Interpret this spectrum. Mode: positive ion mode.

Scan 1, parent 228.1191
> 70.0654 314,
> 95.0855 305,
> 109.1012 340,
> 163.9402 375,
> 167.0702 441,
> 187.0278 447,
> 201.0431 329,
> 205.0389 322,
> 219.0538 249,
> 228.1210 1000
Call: Best ion formula, uncertain: C9H19NNaO4+. This ion alone may not settle the call. Observed at 0.6 min.

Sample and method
Organism or sample type: Homo sapiens
Mass spectrometer: Q Exactive
Study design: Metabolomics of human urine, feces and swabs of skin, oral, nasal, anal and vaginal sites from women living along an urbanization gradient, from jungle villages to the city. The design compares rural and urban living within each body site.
Method: C18 positive ESI, Q Exactive
Material: arm skin
Clinical group: healthy
Extract: ethanol-water (9:1)
Data set: Amerindians UrbanizationGradient
